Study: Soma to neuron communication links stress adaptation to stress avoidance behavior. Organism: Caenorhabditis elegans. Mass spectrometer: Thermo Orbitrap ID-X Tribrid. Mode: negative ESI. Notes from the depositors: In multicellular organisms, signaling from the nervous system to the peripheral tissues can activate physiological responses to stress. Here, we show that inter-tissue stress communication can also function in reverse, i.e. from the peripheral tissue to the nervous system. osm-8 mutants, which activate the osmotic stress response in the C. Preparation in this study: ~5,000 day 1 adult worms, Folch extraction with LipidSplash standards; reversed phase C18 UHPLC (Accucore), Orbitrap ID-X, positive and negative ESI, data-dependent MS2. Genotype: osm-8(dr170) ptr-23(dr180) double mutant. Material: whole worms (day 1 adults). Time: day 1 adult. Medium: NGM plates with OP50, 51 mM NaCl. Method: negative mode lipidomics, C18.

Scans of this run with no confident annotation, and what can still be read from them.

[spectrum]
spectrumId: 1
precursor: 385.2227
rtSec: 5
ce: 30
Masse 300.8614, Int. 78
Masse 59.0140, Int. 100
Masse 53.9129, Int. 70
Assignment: Best ion formula, uncertain: C20H33O7-. The spectrum may be mixed.

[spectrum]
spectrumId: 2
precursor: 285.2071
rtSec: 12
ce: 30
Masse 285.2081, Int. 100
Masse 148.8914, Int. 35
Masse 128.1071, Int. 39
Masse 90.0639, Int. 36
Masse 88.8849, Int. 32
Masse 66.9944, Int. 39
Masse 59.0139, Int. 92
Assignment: Best ion formula, uncertain: C16H29O4-. The spectrum may be mixed.

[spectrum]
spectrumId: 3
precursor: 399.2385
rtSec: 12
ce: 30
Masse 196.7671, Int. 39
Masse 151.3672, Int. 36
Masse 116.5633, Int. 36
Masse 87.0083, Int. 48 C3H3O3-
Masse 59.0138, Int. 100 C2H3O2-
Assignment: The ion is C21H35O7-. Confidence 0.94. The spectrum may be mixed.

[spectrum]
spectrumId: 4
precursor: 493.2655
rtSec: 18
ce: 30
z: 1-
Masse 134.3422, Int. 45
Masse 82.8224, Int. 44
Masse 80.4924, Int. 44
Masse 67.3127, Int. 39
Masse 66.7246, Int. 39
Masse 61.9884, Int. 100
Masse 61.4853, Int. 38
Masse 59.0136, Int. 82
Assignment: Best ion formula, uncertain: C23H41O11-. This ion alone may not settle the call. Some main peaks are unassigned, so the spectrum may be mixed. The spectrum may be mixed.

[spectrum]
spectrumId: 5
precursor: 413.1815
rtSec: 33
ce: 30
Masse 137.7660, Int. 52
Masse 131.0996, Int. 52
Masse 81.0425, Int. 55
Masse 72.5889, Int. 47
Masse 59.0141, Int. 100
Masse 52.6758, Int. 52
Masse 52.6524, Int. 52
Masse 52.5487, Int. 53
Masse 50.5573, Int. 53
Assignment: Best ion formula, uncertain: C20H29O9-. This ion alone may not settle the call. Some main peaks are unassigned, so the spectrum may be mixed. The spectrum may be mixed.

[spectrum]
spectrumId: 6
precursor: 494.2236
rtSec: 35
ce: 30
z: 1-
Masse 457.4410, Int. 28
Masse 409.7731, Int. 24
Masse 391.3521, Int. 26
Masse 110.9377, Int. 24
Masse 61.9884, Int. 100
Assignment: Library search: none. Ranked ion formulas (unconfirmed): C21H36NO12- 0.21.

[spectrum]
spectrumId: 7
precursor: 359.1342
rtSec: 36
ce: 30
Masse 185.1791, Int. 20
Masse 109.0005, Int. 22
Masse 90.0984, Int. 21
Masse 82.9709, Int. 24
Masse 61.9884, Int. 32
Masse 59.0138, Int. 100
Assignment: Best ion formula, uncertain: C16H23O9-. This scan alone may not settle the call. The spectrum may be mixed.

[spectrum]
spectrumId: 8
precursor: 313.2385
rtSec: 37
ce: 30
Masse 313.2388, Int. 71 precursor
Masse 281.1151, Int. 44
Masse 277.1225, Int. 27
Masse 59.0138, Int. 100 C2H3O2-
Assignment: Best ion formula, uncertain: C18H33O4-. Confidence 0.81. The spectrum may be mixed.

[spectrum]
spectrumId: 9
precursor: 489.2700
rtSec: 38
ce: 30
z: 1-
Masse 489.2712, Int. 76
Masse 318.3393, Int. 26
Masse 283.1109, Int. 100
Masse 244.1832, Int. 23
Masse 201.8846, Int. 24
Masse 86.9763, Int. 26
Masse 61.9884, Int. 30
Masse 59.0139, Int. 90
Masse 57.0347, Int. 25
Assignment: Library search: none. No confident formula. The spectrum may be mixed.

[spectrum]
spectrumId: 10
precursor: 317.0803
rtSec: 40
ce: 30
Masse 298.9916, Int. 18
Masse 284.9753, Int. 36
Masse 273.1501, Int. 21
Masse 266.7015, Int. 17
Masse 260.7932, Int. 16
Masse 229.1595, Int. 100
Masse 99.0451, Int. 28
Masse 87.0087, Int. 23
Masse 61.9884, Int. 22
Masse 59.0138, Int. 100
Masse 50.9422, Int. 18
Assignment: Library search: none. No confident formula. The spectrum may be mixed.

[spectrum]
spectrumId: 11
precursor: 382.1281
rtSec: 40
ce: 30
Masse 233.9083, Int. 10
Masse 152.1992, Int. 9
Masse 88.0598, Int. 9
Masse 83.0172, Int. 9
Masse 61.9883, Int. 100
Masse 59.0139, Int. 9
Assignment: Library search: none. Ranked ion formulas (unconfirmed): C21H20NO6- 0.10.

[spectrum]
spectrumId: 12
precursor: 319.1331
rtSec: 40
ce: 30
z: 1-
Masse 277.1230, Int. 31 C11H21N2O4S- (C2H2O lost)
Masse 218.7240, Int. 16
Masse 174.7082, Int. 16
Masse 61.9884, Int. 27
Masse 59.0139, Int. 100 C2H3O2-
Assignment: The ion is C13H23N2O5S-. Likely class: Carboxylic acids and derivatives. This scan alone may not settle the call. Confidence 0.98. The spectrum may be mixed.

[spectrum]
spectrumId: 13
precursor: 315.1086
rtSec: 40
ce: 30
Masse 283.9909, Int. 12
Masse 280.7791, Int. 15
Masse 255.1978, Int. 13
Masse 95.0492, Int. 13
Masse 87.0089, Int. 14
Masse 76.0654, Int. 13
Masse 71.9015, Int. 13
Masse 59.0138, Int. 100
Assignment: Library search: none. Ranked ion formulas (unconfirmed): C14H19O8- 0.14. The spectrum may be mixed.

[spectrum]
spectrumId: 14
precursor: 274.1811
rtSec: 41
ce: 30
Masse 274.1808, Int. 100 precursor
Masse 202.8123, Int. 13
Masse 127.1377, Int. 12
Masse 59.0137, Int. 25 C2H3O2-
Assignment: Best ion formula, uncertain: C17H24NO2-. This scan alone may not settle the call. Confidence 0.71. The spectrum may be mixed.

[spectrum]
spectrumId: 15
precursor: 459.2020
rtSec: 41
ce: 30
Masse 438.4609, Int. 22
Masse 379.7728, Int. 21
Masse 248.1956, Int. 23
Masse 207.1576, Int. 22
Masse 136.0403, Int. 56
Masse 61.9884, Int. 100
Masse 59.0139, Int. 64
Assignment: Best ion formula, uncertain: C25H31O8-. This scan alone may not settle the call. Some main peaks are unassigned, so the spectrum may be mixed. The spectrum may be mixed.
